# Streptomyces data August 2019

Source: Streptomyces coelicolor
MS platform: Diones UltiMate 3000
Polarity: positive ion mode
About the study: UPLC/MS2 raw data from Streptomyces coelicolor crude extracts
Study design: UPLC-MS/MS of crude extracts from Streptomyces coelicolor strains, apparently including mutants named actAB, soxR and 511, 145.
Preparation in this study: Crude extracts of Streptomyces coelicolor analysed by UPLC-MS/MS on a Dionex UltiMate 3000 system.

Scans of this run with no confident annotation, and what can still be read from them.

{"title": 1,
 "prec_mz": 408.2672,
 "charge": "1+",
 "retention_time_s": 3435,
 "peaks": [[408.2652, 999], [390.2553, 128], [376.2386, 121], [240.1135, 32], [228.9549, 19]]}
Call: Best ion formula, uncertain: C25H34N3O2+. A better scan would help confirm this.

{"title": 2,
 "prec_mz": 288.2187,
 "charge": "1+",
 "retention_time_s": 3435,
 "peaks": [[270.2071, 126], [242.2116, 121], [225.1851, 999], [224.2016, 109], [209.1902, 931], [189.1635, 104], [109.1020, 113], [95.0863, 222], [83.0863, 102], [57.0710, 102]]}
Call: The ion is C15H30NO4+.

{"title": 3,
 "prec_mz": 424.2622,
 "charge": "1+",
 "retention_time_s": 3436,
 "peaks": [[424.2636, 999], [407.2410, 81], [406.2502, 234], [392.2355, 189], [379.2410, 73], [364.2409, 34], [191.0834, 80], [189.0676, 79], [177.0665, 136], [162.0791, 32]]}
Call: Neutral losses: CH4O to 392.2355, CH3NO to 379.2410, C2H4O2 to 364.2409. Likely formula C25H33N3O3 ([M+H]+, ion C25H34N3O3+). A better scan would help confirm this.

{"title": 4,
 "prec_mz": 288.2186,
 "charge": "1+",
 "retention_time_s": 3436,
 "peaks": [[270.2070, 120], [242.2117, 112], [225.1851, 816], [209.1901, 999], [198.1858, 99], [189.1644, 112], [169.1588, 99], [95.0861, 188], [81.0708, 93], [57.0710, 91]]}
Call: The ion is C15H30NO4+.

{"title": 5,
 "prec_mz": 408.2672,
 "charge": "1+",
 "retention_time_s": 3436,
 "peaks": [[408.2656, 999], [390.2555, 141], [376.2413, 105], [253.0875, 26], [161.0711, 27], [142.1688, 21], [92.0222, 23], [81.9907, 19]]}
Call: Neutral losses: CH4O to 376.2413. Best ion formula, uncertain: C25H34N3O2+. A better scan would help confirm this.

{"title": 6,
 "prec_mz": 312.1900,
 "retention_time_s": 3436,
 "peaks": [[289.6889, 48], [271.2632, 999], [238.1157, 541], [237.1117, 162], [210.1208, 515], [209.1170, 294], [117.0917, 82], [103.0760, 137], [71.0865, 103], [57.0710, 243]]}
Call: Best ion formula, uncertain: C17H27O5+. What was isolated is the M+1 isotope of that ion.

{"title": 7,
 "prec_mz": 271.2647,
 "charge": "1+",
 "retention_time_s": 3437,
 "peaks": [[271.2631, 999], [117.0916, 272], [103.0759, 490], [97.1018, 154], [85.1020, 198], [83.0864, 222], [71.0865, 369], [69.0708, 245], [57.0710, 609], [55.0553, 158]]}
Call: Small ions: 117.0916 C6H13O2+, 103.0759 C5H11O2+, 97.1018 C7H13+, 85.1020 C6H13+, 83.0864 C6H11+, 71.0865 C5H11+, 69.0708 C5H9+.

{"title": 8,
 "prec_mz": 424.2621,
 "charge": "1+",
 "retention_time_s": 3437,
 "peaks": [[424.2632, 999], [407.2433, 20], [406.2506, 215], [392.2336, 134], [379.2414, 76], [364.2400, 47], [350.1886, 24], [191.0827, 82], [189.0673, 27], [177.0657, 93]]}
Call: Neutral losses: CH3NO to 379.2414. Likely formula C25H33N3O3 ([M+H]+, ion C25H34N3O3+). A better scan would help confirm this.

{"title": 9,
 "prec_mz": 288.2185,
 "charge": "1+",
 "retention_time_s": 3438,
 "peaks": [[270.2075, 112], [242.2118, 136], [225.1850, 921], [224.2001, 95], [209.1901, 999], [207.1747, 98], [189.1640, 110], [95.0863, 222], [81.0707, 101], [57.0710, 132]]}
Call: Neutral losses: H2O to 270.2075. The ion is C15H30NO4+.

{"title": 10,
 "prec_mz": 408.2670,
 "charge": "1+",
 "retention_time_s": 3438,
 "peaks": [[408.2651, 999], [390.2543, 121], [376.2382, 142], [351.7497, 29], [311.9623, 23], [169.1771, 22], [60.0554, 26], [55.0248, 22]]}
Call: Best ion formula, uncertain: C25H34N3O2+. A better scan would help confirm this.

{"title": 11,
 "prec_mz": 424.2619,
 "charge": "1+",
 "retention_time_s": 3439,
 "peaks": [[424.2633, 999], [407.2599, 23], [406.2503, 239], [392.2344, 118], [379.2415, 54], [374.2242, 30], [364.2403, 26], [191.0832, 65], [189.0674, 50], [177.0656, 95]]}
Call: Neutral losses: CH3NO to 379.2415, C2H4O2 to 364.2403. Likely formula C25H33N3O3 ([M+H]+, ion C25H34N3O3+). A better scan would help confirm this.

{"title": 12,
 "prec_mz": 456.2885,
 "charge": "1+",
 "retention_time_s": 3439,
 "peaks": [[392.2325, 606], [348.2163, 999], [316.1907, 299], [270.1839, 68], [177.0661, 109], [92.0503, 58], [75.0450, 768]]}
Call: Small ions: 92.0503 C6H6N+, 75.0450 C3H7O2+.

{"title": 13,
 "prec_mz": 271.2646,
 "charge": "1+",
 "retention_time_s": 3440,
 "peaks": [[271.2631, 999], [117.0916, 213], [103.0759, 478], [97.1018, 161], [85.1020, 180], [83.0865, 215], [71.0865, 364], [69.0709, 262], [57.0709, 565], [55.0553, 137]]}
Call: Small ions: 117.0916 C6H13O2+, 103.0759 C5H11O2+, 97.1018 C7H13+, 85.1020 C6H13+, 83.0865 C6H11+, 71.0865 C5H11+, 69.0709 C5H9+.

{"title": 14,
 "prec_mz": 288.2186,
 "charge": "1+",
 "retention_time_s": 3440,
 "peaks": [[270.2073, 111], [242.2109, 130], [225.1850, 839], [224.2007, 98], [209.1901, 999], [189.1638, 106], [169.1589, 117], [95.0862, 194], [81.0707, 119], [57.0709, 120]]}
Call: The ion is C15H30NO4+.

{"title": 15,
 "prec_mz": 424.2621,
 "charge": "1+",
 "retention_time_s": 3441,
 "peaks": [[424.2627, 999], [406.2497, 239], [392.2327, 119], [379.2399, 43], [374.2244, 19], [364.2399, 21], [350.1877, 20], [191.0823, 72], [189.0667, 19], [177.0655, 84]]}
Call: Likely formula C25H33N3O3 ([M+H]+, ion C25H34N3O3+). A better scan would help confirm this.

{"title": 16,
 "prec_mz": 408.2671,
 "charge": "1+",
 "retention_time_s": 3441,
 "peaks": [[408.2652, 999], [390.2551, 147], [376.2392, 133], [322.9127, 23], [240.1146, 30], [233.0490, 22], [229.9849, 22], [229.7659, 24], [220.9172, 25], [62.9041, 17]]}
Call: Best ion formula, uncertain: C25H34N3O2+. A better scan would help confirm this.

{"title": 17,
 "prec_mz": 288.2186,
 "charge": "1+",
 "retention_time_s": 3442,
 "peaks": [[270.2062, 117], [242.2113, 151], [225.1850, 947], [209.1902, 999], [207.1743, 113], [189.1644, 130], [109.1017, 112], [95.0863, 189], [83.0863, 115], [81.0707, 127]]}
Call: The ion is C15H30NO4+. Another ion of the same compound would help confirm this.

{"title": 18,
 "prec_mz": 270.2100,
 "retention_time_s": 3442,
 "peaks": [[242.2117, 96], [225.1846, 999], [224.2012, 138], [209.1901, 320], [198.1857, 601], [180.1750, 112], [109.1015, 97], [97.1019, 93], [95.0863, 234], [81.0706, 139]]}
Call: Not annotated.

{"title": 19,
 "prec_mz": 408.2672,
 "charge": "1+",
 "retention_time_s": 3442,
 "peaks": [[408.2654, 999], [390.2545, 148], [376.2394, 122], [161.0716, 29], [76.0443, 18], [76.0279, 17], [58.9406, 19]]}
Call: Best ion formula, uncertain: C25H34N3O2+. A better scan would help confirm this.

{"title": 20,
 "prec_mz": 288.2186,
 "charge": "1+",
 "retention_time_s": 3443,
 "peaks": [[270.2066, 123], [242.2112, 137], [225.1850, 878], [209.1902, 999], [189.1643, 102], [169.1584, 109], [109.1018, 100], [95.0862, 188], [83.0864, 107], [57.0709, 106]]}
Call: The ion is C15H30NO4+.

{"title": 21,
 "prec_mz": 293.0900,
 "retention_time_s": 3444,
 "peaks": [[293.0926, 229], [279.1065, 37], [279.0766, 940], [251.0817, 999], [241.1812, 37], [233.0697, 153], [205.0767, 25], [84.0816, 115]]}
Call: Neutral losses: C2H4O2 to 233.0697. Small ions: 84.0816 C5H10N+.

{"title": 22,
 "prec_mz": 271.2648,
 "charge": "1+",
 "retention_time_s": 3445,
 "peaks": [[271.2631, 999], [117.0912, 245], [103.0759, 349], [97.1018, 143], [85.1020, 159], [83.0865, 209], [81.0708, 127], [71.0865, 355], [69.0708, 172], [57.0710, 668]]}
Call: Small ions: 103.0759 C5H11O2+, 97.1018 C7H13+, 85.1020 C6H13+, 83.0865 C6H11+, 71.0865 C5H11+, 69.0708 C5H9+.

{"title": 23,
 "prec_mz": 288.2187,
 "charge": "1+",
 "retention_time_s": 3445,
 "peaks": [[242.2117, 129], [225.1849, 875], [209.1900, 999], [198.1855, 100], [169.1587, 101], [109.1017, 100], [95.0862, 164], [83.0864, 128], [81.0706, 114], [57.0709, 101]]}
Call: The ion is C15H30NO4+.

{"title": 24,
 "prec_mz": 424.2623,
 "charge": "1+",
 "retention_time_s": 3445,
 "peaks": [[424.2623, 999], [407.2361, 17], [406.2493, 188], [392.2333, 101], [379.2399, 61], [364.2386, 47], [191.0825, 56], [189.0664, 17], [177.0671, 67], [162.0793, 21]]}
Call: Best ion formula, uncertain: C25H34N3O3+. A better scan would help confirm this.

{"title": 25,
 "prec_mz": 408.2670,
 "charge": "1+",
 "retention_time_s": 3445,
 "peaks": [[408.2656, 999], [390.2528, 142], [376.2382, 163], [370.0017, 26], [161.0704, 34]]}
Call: Best ion formula, uncertain: C25H34N3O2+. A better scan would help confirm this.

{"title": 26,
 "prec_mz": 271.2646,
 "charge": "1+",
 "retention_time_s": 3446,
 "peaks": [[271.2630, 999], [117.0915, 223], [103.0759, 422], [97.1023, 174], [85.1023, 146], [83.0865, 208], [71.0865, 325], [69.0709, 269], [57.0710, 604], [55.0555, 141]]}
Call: Small ions: 117.0915 C6H13O2+, 103.0759 C5H11O2+, 97.1023 C7H13+, 85.1023 C6H13+, 83.0865 C6H11+, 71.0865 C5H11+, 69.0709 C5H9+.

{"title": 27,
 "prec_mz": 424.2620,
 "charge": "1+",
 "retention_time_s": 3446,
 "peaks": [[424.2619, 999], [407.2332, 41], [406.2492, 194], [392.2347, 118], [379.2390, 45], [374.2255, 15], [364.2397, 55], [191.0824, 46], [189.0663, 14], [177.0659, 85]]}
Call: Likely formula C25H33N3O3 ([M+H]+, ion C25H34N3O3+). A better scan would help confirm this.

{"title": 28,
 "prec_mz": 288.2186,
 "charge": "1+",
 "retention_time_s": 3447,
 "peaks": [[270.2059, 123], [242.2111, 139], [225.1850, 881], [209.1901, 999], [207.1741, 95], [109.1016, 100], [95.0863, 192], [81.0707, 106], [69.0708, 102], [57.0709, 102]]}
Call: The ion is C15H30NO4+.

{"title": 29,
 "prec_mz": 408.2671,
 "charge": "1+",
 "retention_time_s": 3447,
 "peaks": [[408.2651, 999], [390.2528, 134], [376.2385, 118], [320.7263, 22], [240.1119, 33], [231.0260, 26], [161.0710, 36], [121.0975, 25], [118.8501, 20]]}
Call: Best ion formula, uncertain: C25H34N3O2+. A better scan would help confirm this.

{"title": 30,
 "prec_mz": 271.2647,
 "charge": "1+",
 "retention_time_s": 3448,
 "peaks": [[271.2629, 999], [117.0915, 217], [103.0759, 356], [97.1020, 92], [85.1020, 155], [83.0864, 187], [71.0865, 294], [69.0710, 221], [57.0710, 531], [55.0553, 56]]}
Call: Small ions: 117.0915 C6H13O2+, 103.0759 C5H11O2+, 97.1020 C7H13+, 85.1020 C6H13+, 83.0864 C6H11+, 71.0865 C5H11+, 69.0710 C5H9+.

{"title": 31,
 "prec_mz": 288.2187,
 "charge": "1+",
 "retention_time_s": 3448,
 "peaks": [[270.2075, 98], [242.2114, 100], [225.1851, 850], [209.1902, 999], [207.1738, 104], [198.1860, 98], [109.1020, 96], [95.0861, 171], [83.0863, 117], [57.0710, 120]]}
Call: The ion is C15H30NO4+.

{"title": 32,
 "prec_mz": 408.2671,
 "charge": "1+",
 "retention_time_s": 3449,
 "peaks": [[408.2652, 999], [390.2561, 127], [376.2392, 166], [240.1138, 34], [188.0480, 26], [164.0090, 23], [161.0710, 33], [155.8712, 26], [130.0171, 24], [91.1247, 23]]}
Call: Best ion formula, uncertain: C25H34N3O2+. A better scan would help confirm this.
Ranked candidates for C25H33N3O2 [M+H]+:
20% Premarineosin A, COC1=CC(c2ccc[nH]2)=NC12OC(C)CC1CCCCCCCc3ccc([nH]3)C12
3% COC1=CC(c2ccc[nH]2)=NC1=Cc1ccc(CCCCCCCCCC(C)=O)[nH]1
77% other

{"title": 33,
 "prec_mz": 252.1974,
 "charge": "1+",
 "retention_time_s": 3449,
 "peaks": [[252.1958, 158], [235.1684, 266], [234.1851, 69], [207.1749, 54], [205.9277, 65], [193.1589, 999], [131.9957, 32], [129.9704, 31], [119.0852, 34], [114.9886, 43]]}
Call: Best ion formula, uncertain: C15H26NO2+.

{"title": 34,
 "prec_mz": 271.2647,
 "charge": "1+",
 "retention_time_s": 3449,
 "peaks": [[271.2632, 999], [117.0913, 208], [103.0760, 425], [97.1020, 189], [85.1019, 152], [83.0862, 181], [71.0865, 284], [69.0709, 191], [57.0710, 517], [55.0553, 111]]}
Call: Small ions: 103.0760 C5H11O2+, 97.1020 C7H13+, 85.1019 C6H13+, 83.0862 C6H11+, 71.0865 C5H11+, 69.0709 C5H9+.
